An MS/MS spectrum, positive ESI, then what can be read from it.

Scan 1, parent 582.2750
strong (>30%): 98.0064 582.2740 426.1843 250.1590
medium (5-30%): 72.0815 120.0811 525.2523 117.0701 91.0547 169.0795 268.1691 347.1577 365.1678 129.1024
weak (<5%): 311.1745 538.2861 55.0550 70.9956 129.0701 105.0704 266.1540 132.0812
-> Tentatively CNC(=O)NC(C(=O)NC(Cc1ccccc1)CC(O)C(Cc1ccccc1)NC(=O)OCc1cncs1)C(C)C (C30H39N5O5S, [M+H]+). Class: Carboxylic acids and derivatives. Confidence 0.54. Retention time: 413 s.
Possible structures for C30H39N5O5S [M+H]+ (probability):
- CNC(=O)NC(C(=O)NC(Cc1ccccc1)CC(O)C(Cc1ccccc1)NC(=O)OCc1cncs1)C(C)C, p=0.54
- CC(C)C(NC(=O)CN)C(=O)NC(Cc1ccccc1)CC(O)C(Cc1ccccc1)NC(=O)OCc1cncs1 (in silico), p=0.03
- none of these, p=0.43
Annotated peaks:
- 582.2740: precursor
- 538.2861: C29H40N5O3S+ loss of CO2
- 250.1590: C10H24N3O2S+
- 169.0795: C8H13N2S+
- 129.1024: C6H13N2O+
- 120.0811: C8H10N+
- 117.0701: C9H9+
- 98.0064: C4H4NS+
- 91.0547: C7H7+
- 72.0815: C4H10N+
- 55.0550: C4H7+

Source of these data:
Sample origin: Homo sapiens
Study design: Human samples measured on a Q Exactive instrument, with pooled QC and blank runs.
This injection: method: Q Exactive
Study: data grenoble-08-06-2020-blabla
